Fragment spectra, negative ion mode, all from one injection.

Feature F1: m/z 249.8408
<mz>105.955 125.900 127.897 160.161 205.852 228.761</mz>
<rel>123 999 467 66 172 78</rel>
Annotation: Likely inorganic or metal-containing ion. Observed at 774 s. Collision energy 77.

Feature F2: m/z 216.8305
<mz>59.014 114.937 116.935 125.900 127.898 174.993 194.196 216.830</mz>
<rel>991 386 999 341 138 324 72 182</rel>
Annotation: Likely inorganic or metal-containing ion. Observed at 776 s. Collision energy 77.

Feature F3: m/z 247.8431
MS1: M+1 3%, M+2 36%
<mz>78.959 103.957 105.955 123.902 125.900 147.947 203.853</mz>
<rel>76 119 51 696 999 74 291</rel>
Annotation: Likely inorganic or metal-containing ion. Observed at 782 s. Collision energy 77.

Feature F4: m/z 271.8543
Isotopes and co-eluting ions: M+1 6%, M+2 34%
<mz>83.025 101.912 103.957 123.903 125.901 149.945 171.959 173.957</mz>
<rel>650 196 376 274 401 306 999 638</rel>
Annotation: Likely inorganic or metal-containing ion. Observed at 797 s. Collision energy 77.

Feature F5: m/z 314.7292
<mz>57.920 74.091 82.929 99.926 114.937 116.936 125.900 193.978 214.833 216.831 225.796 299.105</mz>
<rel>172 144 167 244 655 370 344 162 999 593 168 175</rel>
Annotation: Likely inorganic or metal-containing ion. Observed at 799 s. Collision energy 77.

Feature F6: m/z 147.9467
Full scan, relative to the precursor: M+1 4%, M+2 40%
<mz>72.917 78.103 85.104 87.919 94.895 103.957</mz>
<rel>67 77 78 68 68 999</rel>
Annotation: Likely inorganic or metal-containing ion. Observed at 799 s. Collision energy 77.

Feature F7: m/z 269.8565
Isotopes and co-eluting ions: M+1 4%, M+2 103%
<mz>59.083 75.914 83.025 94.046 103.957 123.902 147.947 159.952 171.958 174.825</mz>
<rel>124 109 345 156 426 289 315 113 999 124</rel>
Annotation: Likely inorganic or metal-containing ion. Observed at 803 s. Collision energy 77.

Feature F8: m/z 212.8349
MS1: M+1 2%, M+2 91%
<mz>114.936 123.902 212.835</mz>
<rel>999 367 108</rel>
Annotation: Likely inorganic or metal-containing ion. A better scan would help confirm this. Observed at 806 s. Collision energy 77.

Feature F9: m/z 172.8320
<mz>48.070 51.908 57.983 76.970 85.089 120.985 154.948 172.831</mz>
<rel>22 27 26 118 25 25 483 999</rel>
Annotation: Likely inorganic or metal-containing ion. Observed at 806 s. Collision energy 77.

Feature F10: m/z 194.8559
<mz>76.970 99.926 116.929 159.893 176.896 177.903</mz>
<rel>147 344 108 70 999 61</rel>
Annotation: Likely inorganic or metal-containing ion. The spectrum may be mixed. Observed at 807 s. Collision energy 77.

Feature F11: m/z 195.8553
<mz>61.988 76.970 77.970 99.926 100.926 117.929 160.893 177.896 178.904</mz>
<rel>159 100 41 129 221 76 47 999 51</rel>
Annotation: Likely inorganic or metal-containing ion. The spectrum may be mixed. Observed at 808 s. Collision energy 77.

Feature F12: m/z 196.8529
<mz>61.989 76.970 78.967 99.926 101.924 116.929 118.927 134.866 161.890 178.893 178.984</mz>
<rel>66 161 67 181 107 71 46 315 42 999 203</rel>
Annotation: Likely inorganic or metal-containing ion. The spectrum may be mixed. Observed at 808 s. Collision energy 77.

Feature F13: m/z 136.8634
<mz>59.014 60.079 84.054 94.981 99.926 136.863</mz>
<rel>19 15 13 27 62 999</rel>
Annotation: Likely inorganic or metal-containing ion. A better scan would help confirm this. Observed at 813 s. Collision energy 77.

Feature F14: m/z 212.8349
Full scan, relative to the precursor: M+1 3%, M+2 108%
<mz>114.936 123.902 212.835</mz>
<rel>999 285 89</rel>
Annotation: Likely inorganic or metal-containing ion. A better scan would help confirm this. Observed at 814 s. Collision energy 77.

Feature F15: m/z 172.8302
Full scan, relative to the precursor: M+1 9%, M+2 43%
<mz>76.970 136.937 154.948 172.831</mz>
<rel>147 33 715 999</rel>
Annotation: Likely inorganic or metal-containing ion. A better scan would help confirm this. Observed at 815 s. Collision energy 77.

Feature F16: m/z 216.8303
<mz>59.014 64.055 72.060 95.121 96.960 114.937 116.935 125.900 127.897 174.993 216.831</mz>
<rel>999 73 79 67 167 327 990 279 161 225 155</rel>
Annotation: Likely inorganic or metal-containing ion. The spectrum may be mixed. Observed at 815 s. Collision energy 77.

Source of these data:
Acquired on: Thermo Orbitrap Exploris 240
Sample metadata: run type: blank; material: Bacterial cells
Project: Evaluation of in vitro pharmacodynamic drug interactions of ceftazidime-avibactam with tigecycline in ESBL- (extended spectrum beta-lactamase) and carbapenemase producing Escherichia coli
